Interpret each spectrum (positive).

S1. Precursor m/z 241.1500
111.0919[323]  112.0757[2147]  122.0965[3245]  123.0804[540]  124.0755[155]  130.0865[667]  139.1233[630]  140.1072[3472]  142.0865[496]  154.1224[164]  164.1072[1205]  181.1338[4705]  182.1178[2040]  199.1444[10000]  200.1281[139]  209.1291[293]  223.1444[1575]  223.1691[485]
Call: Not annotated. Observed at 660 s.

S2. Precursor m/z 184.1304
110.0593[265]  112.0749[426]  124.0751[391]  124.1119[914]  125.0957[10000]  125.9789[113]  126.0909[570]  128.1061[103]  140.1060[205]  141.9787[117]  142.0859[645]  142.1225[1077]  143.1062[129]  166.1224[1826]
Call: Formula candidates: C8H19NNaO2+ 0.13. Observed at 677 s.

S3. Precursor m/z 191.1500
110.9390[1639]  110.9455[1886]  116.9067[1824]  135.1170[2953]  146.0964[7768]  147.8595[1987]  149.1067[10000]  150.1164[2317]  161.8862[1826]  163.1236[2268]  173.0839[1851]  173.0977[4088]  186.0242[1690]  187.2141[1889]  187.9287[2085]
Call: Not annotated. Observed at 700 s.

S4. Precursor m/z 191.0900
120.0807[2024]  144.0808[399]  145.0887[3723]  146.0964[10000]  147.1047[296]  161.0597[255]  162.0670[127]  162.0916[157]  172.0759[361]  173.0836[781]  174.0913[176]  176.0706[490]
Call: No annotation. Observed at 689 s.

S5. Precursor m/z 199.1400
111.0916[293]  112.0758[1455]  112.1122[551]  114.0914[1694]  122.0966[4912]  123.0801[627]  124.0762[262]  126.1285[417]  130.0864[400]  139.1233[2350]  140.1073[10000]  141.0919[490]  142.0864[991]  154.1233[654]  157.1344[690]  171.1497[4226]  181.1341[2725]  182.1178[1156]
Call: No confident match or formula. Observed at 710 s.

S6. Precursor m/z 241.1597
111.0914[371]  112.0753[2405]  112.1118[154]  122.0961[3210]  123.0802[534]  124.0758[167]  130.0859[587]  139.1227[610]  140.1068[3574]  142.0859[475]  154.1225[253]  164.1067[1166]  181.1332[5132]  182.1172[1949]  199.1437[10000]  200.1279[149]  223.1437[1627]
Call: Not annotated. Observed at 644 s.

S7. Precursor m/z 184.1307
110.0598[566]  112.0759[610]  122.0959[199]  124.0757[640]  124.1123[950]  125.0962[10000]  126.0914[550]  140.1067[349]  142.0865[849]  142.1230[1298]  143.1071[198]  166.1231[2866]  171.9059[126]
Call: Formula candidates: C8H19NNaO2+ 0.10. Observed at 638 s.

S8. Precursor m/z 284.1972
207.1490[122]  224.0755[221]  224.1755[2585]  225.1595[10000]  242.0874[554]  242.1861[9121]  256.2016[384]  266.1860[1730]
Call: Likely formula C14H25N3O3 ([M+H]+, ion C14H26N3O3+). Estimated probability 0.71. Observed at 661 s.
Candidates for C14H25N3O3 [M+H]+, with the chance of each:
  CC(=O)NCCCCC1NC(=O)C(CC(C)C)NC1=O (in silico), p=13%
  something else, p=87%
Annotated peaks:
  224.1755: C12H22N3O+ (C2H4O2 lost)
  225.1595: C12H21N2O2+ (C2H5NO lost)
  242.1861: C12H24N3O2+ (C2H2O lost)
  266.1860: C14H24N3O2+ (H2O lost)

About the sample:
Organism: Actinomycetes
Sample metadata: extract: dichloromethane/methanol
Data set: T ISH SEVEN STRAIN MODELLING
